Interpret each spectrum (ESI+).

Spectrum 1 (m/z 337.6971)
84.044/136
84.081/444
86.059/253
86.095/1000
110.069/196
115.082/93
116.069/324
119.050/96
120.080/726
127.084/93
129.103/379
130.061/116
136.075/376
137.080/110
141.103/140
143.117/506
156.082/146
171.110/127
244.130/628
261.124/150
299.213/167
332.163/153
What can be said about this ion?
Small ions: 129.103 C6H13N2O+, 116.069 C5H10NO2+, 86.095 C5H12N+, 86.059 C4H8NO+, 84.081 C5H10N+, 84.044 C4H6NO+. Possible markers: 86.095 (leucine or isoleucine immonium), 84.081 (lysine or pipecolate immonium). tR 139 s.

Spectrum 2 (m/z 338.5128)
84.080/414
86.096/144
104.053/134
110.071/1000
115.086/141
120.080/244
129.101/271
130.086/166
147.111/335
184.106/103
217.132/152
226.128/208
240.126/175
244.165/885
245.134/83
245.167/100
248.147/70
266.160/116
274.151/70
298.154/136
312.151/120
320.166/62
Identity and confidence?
Small ions: 115.086 C5H11N2O+, 86.096 C5H12N+, 84.080 C5H10N+. Possible markers: 84.080 (lysine or pipecolate immonium). tR 133 s.

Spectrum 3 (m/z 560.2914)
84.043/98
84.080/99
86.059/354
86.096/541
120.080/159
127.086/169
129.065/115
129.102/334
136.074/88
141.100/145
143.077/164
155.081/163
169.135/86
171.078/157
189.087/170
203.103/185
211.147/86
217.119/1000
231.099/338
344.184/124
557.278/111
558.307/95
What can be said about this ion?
Likely formula C24H41N5O10 ([M+H]+, ion C24H42N5O10+). tR 139 s.
Peaks:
  344.184 C17H28O7+•
  231.099 C9H15N2O5+
  217.119 C9H17N2O4+
  211.147 C16H19+
  203.103 C8H15N2O4+
  189.087 C7H13N2O4+
  171.078 C10H9N3+•
  155.081 C7H11N2O2+
  129.102 C6H13N2O+
  129.065 C5H9N2O2+
  127.086 C6H11N2O+
  86.096 C5H12N+
  86.059 C4H8NO+
  84.080 C5H10N+

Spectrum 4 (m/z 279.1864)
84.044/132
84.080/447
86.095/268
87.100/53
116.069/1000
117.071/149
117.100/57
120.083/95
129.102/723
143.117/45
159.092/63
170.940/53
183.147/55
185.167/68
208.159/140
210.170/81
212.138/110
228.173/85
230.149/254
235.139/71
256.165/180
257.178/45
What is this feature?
Tentative composition C19H23N2+. A better scan would help confirm this. Some main peaks are unassigned, so the spectrum may be mixed. tR 134 s.

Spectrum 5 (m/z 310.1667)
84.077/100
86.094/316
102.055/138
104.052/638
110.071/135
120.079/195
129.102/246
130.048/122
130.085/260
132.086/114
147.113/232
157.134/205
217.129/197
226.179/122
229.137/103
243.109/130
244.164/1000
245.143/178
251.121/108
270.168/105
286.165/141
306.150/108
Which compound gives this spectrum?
Small ions: 157.134 C8H17N2O+, 102.055 C4H8NO2+. tR 144 s.

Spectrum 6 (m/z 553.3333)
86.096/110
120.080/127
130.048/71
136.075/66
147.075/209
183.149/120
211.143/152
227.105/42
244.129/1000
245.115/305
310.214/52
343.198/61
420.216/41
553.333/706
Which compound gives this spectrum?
[M+H]+ of C26H44N6O7; a weak lead is CC(C)CC(N)C(=O)N1CCCC1C(=O)NC(C(=O)N1CCCC1C(=O)NC(CCC(N)=O)C(=O)O)C(C)C or something close to it. tR 143 s.
Ranked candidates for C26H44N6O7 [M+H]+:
  CC(C)CC(N)C(=O)N1CCCC1C(=O)NC(C(=O)N1CCCC1C(=O)NC(CCC(N)=O)C(=O)O)C(C)C (57%)
  CCC(C)C(N)C(=O)N1CCCC1C(=O)NC(C(=O)N1CCCC1C(=O)NC(CCC(N)=O)C(=O)O)C(C)C (in silico) (5%)
  something else (38%)
Peaks:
  553.333 C26H45N6O7+ (precursor)
  343.198 C15H27N4O5+
  244.129 C10H18N3O4+
  227.105 C15H15O2+
  211.143 C11H19N2O2+
  183.149 C10H19N2O+
  136.075 C8H10NO+
  86.096 C5H12N+

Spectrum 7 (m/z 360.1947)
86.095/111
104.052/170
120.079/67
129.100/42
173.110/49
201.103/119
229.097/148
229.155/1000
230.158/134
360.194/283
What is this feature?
Likely formula C16H29N3O4S ([M+H]+, ion C16H30N3O4S+). tR 144 s.
Ranked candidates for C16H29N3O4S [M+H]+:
  Met-Pro-Ile, CCC(C)C(NC(=O)C1CCCN1C(=O)C(N)CCSC)C(=O)O (26%)
  Met-Pro-Leu, CSCCC(N)C(=O)N1CCCC1C(=O)NC(CC(C)C)C(=O)O (21%)
  something else (53%)
Peaks:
  360.194 C16H30N3O4S+ (precursor)
  229.155 C11H21N2O3+ loss of C5H9NOS
  201.103 C9H17N2OS+ loss of C7H13NO3
  173.110 C8H17N2S+ loss of C8H13NO4
  104.052 C4H10NS+
  86.095 C5H12N+

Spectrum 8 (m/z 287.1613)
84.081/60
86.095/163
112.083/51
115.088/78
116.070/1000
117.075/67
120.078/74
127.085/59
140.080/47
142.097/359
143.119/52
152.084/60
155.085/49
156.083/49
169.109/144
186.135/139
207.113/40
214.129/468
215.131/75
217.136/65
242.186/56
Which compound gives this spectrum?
Small ions: 143.119 C7H15N2O+, 116.070 C5H10NO2+, 84.081 C5H10N+. tR 141 s.

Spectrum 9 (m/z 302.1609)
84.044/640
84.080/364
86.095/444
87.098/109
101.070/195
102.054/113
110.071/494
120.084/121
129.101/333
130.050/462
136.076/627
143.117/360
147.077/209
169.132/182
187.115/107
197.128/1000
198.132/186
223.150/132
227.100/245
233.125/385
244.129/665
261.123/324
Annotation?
Small ions: 136.076 C8H10NO+, 130.050 C5H8NO3+, 102.054 C4H8NO2+, 101.070 C4H9N2O+, 86.095 C5H12N+, 84.080 C5H10N+, 84.044 C4H6NO+. Possible markers: 136.076 (tyrosine immonium), 86.095 (leucine or isoleucine immonium), 84.080 (lysine or pipecolate immonium). tR 136 s.

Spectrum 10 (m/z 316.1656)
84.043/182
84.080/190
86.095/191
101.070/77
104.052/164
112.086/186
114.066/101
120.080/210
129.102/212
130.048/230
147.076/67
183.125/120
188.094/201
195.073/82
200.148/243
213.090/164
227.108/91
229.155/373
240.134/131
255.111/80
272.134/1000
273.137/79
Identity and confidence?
Small ions: 101.070 C4H9N2O+, 86.095 C5H12N+, 84.080 C5H10N+. Possible markers: 86.095 (leucine or isoleucine immonium), 84.080 (lysine or pipecolate immonium). tR 140 s.

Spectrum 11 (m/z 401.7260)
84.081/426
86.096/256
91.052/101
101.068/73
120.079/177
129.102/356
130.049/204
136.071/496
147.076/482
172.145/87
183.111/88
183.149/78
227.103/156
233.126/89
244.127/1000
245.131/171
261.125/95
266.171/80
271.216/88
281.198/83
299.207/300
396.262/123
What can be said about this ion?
Small ions: 86.096 C5H12N+, 84.081 C5H10N+. Possible markers: 86.096 (leucine or isoleucine immonium), 84.081 (lysine or pipecolate immonium). tR 133 s.

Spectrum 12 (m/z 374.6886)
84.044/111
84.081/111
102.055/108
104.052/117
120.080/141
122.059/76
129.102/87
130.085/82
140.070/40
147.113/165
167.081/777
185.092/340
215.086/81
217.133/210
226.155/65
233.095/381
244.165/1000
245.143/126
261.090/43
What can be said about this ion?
Small ions: 102.055 C4H8NO2+, 84.081 C5H10N+, 84.044 C4H6NO+. tR 145 s.

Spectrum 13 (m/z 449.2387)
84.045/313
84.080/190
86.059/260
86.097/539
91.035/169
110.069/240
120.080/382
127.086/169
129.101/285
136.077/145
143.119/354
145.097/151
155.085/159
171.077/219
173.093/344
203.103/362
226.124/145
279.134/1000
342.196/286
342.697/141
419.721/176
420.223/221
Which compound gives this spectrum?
Tentative composition C22H33N4O6+. tR 137 s.
Ranked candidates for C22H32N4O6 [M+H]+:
  CC(C)CC(N)C(=O)NCC(=O)N1CC(O)CC1C(=O)NC(Cc1ccccc1)C(=O)O (in silico) (11%)
  something else (89%)
Peaks:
  279.134 C14H19N2O4+ loss of C8H14N2O2
  203.103 C8H15N2O4+
  173.093 C10H11N3+•
  171.077 C7H11N2O3+
  155.085 C12H11+
  145.097 C6H13N2O2+
  129.101 C6H13N2O+
  127.086 C6H11N2O+
  86.097 C5H12N+
  86.059 C4H8NO+
  84.080 C5H10N+
  84.045 C4H6NO+

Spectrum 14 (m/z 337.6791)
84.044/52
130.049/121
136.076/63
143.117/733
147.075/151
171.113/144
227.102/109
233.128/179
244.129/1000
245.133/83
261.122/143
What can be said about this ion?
Small ions: 136.076 C8H10NO+, 130.049 C5H8NO3+, 84.044 C4H6NO+. tR 140 s.

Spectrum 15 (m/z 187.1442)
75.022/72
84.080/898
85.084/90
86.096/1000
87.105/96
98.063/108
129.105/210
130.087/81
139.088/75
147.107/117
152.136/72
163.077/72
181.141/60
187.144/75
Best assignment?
Likely formula C9H18N2O2 ([M+H]+, ion C9H19N2O2+). tR 135 s.
Peaks:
  187.144 C9H19N2O2+ (precursor)
  130.087 C6H12NO2+ loss of C3H7N
  86.096 C5H12N+ loss of C4H7NO2
  84.080 C5H10N+ loss of C4H9NO2

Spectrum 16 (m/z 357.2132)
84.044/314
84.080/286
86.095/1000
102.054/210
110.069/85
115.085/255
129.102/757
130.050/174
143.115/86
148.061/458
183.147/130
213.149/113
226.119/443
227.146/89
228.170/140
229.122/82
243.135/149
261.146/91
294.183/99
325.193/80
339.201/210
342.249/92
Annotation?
Likely formula C16H28N4O5 ([M+H]+, ion C16H29N4O5+). tR 138 s.
Peaks:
  339.201 C16H27N4O4+ loss of H2O
  243.135 C11H19N2O4+ loss of C5H10N2O
  228.170 C11H22N3O2+ loss of C5H7NO3
  226.119 C10H16N3O3+ loss of C6H13NO2
  213.149 C12H21O3+ loss of C4H8N4O2
  183.147 C10H19N2O+ loss of C6H10N2O4
  148.061 C5H10NO4+
  130.050 C5H8NO3+
  129.102 C6H13N2O+
  115.085 C5H11N2O+
  102.054 C4H8NO2+
  84.080 C5H10N+
  84.044 C4H6NO+

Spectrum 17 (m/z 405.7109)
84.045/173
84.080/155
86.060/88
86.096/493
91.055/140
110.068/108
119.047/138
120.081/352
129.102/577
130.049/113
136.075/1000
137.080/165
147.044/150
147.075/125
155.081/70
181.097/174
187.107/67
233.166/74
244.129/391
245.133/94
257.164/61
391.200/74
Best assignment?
Small ions: 147.075 C5H11N2O3+, 130.049 C5H8NO3+, 91.055 C7H7+, 86.096 C5H12N+, 86.060 C4H8NO+, 84.080 C5H10N+, 84.045 C4H6NO+. Possible markers: 86.096 (leucine or isoleucine immonium), 84.080 (lysine or pipecolate immonium), 84.045 (glutamate or glutamine fragment). tR 134 s.

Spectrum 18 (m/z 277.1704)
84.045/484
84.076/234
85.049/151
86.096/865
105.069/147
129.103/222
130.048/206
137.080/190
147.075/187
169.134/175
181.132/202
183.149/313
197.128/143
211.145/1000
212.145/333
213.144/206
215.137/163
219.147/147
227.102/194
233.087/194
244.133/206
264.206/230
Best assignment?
Small ions: 169.134 C9H17N2O+, 129.103 C6H13N2O+, 86.096 C5H12N+. Possible markers: 86.096 (leucine or isoleucine immonium). tR 144 s.

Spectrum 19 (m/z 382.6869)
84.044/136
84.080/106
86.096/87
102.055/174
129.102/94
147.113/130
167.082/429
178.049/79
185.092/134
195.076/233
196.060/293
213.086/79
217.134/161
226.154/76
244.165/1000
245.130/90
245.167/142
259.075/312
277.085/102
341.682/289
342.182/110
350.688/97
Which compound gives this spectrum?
Small ions: 102.055 C4H8NO2+, 86.096 C5H12N+, 84.080 C5H10N+. tR 134 s.

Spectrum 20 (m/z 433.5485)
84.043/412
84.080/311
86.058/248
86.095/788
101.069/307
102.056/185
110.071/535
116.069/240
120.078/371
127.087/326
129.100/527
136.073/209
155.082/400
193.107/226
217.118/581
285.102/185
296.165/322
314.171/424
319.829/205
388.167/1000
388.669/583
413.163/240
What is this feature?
Small ions: 127.087 C6H11N2O+, 116.069 C5H10NO2+, 102.056 C4H8NO2+, 101.069 C4H9N2O+, 86.095 C5H12N+, 84.080 C5H10N+. Possible markers: 86.095 (leucine or isoleucine immonium), 84.080 (lysine or pipecolate immonium). tR 134 s.

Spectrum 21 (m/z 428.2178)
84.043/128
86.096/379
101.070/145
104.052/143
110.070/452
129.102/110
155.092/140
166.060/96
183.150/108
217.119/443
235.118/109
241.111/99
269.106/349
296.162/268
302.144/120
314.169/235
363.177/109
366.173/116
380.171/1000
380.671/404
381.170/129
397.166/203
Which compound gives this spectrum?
Small ions: 101.070 C4H9N2O+, 86.096 C5H12N+. Possible markers: 86.096 (leucine or isoleucine immonium). Tentative formulas, best first: C23H30N3O5+, score 0.35. tR 136 s.

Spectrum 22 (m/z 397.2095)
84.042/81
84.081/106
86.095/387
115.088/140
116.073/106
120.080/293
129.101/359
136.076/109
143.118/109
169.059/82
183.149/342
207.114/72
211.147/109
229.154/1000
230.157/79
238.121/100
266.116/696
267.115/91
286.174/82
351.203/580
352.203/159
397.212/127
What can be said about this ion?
Likely formula C18H28N4O6 ([M+H]+, ion C18H29N4O6+). Likely class: Polypeptides. tR 146 s.
Ranked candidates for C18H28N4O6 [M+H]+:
  CCC(C)C(NC(=O)C1CCCN1C(=O)CNC(=O)C1CCC(=O)N1)C(=O)O (in silico) (18%)
  CC(C)CC(NC(=O)C1CCCN1C(=O)CNC(=O)C1CCC(=O)N1)C(=O)O (in silico) (5%)
  something else (77%)
Peaks:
  351.203 C17H27N4O4+ loss of CH2O2
  286.174 C13H24N3O4+ loss of C5H5NO2
  266.116 C17H16NO2+ loss of CH13N3O4
  238.121 C16H16NO+ loss of C2H13N3O5
  229.154 C11H21N2O3+ loss of C7H8N2O3
  211.147 C16H19+ loss of C2H10N4O6
  183.149 C10H19N2O+
  143.118 C7H15N2O+
  136.076 C8H10NO+
  129.101 C6H13N2O+
  86.095 C5H12N+
  84.081 C5H10N+

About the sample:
Organism listed for the study: Homo sapiens
Mass spectrometer: maXis
Run details: medium: reinforced clostridial medium; method: C18 reverse phase, positive ESI, maXis Impact HD; extract: SPE, 100% methanol elution; material: culture supernatant; strain: Enterococcus faecalis HH22; setting: aerobic
Dataset: HMP cultures full set
Tags: bacteria, cultures, gut
